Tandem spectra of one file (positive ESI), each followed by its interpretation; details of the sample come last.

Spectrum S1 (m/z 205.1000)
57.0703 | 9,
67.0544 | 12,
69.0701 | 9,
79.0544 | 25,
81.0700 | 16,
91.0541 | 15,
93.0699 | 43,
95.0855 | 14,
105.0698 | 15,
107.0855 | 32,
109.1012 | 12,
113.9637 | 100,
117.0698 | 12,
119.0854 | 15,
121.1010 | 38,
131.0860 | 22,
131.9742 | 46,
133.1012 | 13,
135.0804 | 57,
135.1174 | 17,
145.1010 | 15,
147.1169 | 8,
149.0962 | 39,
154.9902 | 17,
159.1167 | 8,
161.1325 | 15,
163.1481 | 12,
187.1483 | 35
Fragments with one fitting formula: 131.0860 C10H11+, 117.0698 C9H9+, 105.0698 C8H9+, 95.0855 C7H11+, 91.0541 C7H7+, 81.0700 C6H9+, 79.0544 C6H7+, 67.0544 C5H7+. It comes off at 420 s.

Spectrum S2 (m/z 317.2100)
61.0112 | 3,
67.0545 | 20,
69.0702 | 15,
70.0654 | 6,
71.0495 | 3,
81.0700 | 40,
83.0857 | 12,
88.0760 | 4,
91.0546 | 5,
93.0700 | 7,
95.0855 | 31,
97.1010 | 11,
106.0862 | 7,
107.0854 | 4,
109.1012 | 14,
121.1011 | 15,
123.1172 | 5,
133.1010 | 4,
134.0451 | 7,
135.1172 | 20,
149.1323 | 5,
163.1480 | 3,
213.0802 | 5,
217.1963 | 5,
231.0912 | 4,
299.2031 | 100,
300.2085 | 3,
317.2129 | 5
Fragments with one fitting formula: 135.1172 C10H15+, 121.1011 C9H13+, 109.1012 C8H13+, 95.0855 C7H11+, 83.0857 C6H11+, 81.0700 C6H9+, 69.0702 C5H9+, 67.0545 C5H7+. It comes off at 386 s.

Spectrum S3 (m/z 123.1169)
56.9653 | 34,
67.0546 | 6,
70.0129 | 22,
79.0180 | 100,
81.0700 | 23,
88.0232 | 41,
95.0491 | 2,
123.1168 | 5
Losses from the precursor: C3H6 to 81.0700. Peaks explained: 81.0700 C6H9+, 67.0546 C5H7+. Ion formula probably C9H15+. Some main peaks are unassigned, so the spectrum may be mixed. It comes off at 424 s.

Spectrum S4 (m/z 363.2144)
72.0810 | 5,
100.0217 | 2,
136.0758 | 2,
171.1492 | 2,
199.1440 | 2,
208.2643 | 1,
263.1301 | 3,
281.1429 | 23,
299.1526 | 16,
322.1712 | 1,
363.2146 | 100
Ion formula probably C19H32NaO5+. This scan alone may not settle the call. It comes off at 365 s.

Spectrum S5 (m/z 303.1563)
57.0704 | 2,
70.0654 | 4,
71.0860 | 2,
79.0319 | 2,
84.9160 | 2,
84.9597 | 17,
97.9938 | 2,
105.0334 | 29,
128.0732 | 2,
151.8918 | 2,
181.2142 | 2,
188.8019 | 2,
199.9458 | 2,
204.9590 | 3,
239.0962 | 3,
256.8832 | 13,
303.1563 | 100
Fragments with one fitting formula: 71.0860 C5H11+, 70.0654 C4H8N+, 57.0704 C4H9+. It comes off at 393 s.

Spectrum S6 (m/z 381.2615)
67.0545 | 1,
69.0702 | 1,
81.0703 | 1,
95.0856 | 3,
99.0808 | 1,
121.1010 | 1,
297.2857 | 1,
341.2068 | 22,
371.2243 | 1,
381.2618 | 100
Fragments with one fitting formula: 95.0856 C7H11+, 81.0703 C6H9+. It comes off at 429 s.

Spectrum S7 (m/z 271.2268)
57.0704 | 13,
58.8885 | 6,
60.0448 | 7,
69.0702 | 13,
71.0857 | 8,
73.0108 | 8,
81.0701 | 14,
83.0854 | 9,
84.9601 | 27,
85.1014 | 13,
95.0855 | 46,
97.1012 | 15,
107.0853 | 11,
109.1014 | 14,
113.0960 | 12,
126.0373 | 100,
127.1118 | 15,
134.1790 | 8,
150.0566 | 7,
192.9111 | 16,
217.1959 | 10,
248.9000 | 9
Fragments: 127.1118 C8H15O+, 95.0855 C7H11+. Ion formula probably C16H31O3+. Estimated probability 0.75. It comes off at 374 s.

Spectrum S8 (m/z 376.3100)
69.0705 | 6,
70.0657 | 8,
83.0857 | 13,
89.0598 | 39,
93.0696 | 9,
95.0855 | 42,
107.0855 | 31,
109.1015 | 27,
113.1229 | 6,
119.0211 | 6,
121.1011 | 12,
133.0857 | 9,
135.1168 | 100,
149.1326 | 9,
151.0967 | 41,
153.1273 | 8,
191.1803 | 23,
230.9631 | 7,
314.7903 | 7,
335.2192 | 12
Fragments with one fitting formula: 151.0967 C6H15O4+, 135.1168 C10H15+, 121.1011 C9H13+, 109.1015 C8H13+, 107.0855 C8H11+, 95.0855 C7H11+, 89.0598 C4H9O2+, 83.0857 C6H11+. It comes off at 396 s.

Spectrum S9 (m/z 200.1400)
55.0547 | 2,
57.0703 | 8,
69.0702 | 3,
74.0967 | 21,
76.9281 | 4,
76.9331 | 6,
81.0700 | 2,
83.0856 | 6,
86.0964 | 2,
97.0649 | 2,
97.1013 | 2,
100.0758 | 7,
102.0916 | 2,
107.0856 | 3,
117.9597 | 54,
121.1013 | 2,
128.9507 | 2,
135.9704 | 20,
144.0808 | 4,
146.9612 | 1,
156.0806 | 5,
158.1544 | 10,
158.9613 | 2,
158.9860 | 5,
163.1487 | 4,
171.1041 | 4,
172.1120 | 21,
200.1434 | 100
Fragments with one fitting formula: 163.1487 C12H19+, 107.0856 C8H11+, 100.0758 C5H10NO+, 83.0856 C6H11+, 74.0967 C4H12N+, 69.0702 C5H9+, 57.0703 C4H9+. It comes off at 400 s.

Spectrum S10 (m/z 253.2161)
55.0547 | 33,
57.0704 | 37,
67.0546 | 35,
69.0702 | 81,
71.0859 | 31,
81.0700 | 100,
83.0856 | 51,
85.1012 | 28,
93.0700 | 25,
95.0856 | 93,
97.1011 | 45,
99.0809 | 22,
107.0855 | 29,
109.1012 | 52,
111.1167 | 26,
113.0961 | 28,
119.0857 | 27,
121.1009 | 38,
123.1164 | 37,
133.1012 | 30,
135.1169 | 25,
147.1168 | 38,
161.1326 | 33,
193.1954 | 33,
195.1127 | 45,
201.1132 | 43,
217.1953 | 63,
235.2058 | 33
Losses from the precursor: H2O to 235.2058, 2 H2O to 217.1953, C2H4O2 to 193.1954. Fragments with one fitting formula: 123.1164 C9H15+, 121.1009 C9H13+, 109.1012 C8H13+, 97.1011 C7H13+, 95.0856 C7H11+, 83.0856 C6H11+, 81.0700 C6H9+, 69.0702 C5H9+. It comes off at 415 s.

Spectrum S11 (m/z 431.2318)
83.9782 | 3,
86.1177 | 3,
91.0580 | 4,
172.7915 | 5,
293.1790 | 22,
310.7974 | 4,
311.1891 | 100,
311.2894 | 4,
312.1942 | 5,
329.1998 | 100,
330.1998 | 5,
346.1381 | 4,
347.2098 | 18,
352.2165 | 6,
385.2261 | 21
Losses from the precursor: CH2O2 to 385.2261. Candidate ion formulas, none certain: C19H35N4O5S+ (score 0.26, explains 77%). It comes off at 404 s.

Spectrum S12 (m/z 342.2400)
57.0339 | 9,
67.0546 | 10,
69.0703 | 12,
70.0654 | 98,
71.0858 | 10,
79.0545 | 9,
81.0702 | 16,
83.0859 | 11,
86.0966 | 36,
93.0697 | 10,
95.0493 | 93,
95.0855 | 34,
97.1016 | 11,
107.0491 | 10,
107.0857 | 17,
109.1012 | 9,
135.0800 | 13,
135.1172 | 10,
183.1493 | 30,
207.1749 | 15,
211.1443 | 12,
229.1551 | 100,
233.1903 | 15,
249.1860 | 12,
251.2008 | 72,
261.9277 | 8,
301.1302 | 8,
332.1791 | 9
Fragments with one fitting formula: 107.0857 C8H11+, 95.0855 C7H11+, 95.0493 C6H7O+, 86.0966 C5H12N+, 83.0859 C6H11+, 81.0702 C6H9+, 70.0654 C4H8N+, 69.0703 C5H9+. Candidate ion formulas, none certain: C17H32N3O4+ (score 0.09, explains 100%). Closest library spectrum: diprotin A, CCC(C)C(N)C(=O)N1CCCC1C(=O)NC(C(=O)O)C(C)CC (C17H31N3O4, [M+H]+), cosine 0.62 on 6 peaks; too weak to name it. It comes off at 378 s.

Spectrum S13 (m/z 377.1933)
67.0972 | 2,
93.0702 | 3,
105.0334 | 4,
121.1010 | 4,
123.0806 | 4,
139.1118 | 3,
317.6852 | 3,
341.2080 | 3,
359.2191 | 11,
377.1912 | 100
Fragments with one fitting formula: 139.1118 C9H15O+, 123.0806 C8H11O+, 121.1010 C9H13+, 93.0702 C7H9+. It comes off at 372 s.

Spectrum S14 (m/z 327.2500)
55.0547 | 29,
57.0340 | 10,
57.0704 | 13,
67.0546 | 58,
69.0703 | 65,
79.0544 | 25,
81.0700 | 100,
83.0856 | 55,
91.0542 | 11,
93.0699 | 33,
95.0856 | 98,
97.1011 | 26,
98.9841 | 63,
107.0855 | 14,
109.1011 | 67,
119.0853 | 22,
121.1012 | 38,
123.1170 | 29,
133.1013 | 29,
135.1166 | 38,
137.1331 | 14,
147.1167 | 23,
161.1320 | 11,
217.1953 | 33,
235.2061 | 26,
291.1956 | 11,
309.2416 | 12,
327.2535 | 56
Fragments with one fitting formula: 121.1012 C9H13+, 109.1011 C8H13+, 95.0856 C7H11+, 93.0699 C7H9+, 83.0856 C6H11+, 81.0700 C6H9+, 69.0703 C5H9+, 67.0546 C5H7+. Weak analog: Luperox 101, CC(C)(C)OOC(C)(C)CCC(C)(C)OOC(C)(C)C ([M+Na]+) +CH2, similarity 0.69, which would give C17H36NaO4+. It comes off at 384 s.

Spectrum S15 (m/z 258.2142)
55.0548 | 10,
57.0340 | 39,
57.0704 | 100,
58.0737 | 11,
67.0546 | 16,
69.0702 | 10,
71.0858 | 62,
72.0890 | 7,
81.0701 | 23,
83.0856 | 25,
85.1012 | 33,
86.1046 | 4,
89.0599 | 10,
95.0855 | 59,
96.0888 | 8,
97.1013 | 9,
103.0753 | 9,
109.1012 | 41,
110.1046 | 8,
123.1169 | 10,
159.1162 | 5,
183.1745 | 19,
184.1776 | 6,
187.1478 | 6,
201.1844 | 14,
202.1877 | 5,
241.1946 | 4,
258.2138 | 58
Fragments with one fitting formula: 57.0704 C4H9+, 57.0340 C3H5O+, 55.0548 C4H7+. It comes off at 433 s.

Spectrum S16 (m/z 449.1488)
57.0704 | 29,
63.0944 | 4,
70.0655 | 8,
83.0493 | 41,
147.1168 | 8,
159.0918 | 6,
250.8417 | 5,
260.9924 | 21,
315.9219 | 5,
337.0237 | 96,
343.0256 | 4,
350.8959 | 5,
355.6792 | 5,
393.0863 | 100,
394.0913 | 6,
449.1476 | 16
Losses from the precursor: C4H8 to 393.0863. Main product ions: 393.0863 C15H23O8P2+, 337.0237 C11H15O8P2+. Tentatively CC(C)(C)c1ccc(OP2(=O)OCC3(COP(=O)(O)OC3)CO2)c(C(C)(C)C)c1 (C19H30O8P2, [M+H]+). Estimated probability 0.52. It comes off at 363 s.
Ranked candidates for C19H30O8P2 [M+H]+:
CC(C)(C)c1ccc(OP2(=O)OCC3(COP(=O)(O)OC3)CO2)c(C(C)(C)C)c1 0.52
none of these 0.48

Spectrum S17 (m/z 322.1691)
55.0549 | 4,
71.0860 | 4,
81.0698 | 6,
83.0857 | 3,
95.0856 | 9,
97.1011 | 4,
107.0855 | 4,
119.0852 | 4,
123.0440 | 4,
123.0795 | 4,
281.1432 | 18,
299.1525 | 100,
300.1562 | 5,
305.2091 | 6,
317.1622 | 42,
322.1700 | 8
Fragments with one fitting formula: 95.0856 C7H11+, 81.0698 C6H9+. It comes off at 400 s.

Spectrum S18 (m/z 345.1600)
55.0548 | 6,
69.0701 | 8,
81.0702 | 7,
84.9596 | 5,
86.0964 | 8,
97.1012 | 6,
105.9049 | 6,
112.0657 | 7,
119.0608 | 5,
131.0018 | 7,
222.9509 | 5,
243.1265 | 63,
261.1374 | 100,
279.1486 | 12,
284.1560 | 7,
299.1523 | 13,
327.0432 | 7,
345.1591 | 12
Fragments with one fitting formula: 97.1012 C7H13+, 86.0964 C5H12N+, 81.0702 C6H9+, 69.0701 C5H9+, 55.0548 C4H7+. It comes off at 403 s.

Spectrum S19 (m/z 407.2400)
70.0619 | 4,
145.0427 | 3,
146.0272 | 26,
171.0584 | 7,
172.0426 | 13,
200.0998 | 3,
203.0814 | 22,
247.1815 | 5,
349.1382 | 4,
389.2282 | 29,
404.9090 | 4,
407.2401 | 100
Ion formula probably C21H36NaO6+. This scan alone may not settle the call. It comes off at 385 s.

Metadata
Source given for the study: food fermentation metagenome
Acquired on: Q Exactive
Preparation in this study: Cultures extracted with solvent; analysed by C18 reversed-phase UHPLC on a Thermo Q Exactive in positive mode.
Method: C18 RP-UHPLC positive, Q Exactive
Study: cheese cultures - Jan 2018
